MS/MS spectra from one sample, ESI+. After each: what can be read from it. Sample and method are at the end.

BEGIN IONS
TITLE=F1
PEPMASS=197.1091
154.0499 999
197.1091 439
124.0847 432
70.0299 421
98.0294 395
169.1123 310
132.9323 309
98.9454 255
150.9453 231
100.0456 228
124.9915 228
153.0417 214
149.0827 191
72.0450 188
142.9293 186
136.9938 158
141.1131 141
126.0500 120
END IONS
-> Not annotated. tR 2.1 min.

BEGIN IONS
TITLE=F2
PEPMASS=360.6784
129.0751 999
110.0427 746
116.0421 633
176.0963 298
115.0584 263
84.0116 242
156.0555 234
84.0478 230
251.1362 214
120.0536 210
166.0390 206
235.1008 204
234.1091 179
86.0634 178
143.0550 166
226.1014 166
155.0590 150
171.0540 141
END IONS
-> By mass alone: 156.0555 C9H6N3+. tR 2.2 min.

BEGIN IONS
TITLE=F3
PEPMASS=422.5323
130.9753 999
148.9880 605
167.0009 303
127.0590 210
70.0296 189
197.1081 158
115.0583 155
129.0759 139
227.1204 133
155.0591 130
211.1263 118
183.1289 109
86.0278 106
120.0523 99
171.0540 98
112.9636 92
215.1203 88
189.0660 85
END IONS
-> Reads as inorganic or metal-containing ion. This scan alone may not settle the call. tR 2.2 min.

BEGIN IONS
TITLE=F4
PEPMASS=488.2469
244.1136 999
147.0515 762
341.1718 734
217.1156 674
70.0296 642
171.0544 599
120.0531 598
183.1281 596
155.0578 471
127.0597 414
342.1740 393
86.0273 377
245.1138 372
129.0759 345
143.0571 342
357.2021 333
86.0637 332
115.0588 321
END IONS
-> Not annotated. tR 2.2 min.

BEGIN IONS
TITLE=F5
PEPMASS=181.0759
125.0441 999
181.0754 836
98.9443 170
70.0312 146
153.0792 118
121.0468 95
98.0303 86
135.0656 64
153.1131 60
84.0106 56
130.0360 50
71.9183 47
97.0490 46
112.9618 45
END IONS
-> Unassigned. tR 2.3 min.

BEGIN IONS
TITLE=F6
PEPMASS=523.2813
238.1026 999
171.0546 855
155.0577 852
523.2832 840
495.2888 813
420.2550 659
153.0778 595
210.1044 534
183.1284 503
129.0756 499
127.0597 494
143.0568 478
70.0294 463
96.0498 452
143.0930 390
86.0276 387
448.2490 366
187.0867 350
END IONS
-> Neutral losses: C2H5NO2 to 448.2490. By mass alone: 143.0930 C5H11N4O+. tR 2.4 min.

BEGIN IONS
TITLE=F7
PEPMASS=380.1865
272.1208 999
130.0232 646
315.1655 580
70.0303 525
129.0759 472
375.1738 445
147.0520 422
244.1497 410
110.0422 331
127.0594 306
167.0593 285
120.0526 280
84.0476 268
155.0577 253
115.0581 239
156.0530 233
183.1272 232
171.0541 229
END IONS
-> Unknown. tR 2.4 min.

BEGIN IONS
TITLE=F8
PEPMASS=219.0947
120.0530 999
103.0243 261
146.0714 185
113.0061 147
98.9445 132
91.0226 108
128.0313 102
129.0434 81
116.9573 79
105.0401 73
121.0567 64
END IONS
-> Neutral losses: C3H9NO2 to 128.0313. tR 2.5 min.

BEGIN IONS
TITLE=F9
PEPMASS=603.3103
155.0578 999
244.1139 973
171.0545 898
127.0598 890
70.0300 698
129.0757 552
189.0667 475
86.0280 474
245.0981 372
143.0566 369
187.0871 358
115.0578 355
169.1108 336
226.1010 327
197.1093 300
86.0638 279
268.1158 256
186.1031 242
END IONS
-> Unassigned. tR 2.5 min.

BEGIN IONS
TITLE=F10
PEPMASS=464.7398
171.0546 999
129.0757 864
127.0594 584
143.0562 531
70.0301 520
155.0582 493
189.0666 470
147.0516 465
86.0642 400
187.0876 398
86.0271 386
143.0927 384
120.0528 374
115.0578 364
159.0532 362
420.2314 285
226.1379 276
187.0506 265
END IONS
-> By mass alone: 143.0927 C5H11N4O+. tR 2.5 min.

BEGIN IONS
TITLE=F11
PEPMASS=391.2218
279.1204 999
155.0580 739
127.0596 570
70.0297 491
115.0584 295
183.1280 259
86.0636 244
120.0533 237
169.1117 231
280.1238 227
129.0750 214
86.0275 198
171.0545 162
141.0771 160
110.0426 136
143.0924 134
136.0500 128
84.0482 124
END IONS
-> By mass alone: 143.0924 C5H11N4O+, 141.0771 C5H9N4O+, 136.0500 C6H6N3O+. tR 2.5 min.

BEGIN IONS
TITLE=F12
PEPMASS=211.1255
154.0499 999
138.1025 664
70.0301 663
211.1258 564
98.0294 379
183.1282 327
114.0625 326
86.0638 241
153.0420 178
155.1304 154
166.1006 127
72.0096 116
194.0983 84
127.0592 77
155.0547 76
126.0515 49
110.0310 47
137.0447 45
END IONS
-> Unassigned. tR 2.7 min.

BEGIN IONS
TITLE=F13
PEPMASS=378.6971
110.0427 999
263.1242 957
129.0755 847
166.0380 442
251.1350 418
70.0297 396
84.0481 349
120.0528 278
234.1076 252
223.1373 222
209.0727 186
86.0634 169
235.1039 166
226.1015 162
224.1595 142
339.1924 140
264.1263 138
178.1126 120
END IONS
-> Not annotated. tR 2.7 min.

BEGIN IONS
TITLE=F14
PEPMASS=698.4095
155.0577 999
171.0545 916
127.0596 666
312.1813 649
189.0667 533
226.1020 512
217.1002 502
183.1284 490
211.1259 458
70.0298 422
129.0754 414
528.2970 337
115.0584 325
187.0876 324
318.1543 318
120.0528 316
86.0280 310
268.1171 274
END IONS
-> Not annotated. tR 2.7 min.

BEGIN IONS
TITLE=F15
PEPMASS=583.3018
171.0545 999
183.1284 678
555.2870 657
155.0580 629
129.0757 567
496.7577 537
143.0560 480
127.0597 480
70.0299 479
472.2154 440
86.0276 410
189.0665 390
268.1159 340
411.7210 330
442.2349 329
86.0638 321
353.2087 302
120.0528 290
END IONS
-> Unassigned. tR 2.8 min.

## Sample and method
Organism or sample type: Micrococcus sp.
Acquired on: impact HD
Preparation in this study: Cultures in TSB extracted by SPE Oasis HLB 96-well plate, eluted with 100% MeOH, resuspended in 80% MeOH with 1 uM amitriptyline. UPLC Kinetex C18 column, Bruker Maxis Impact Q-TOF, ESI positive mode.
Sample metadata: extract: SPE HLB, 100% MeOH elution; setting: human skin isolate; medium: TSB; material: culture extract of skin isolate
Title: Human Skin Microbiome Isolates
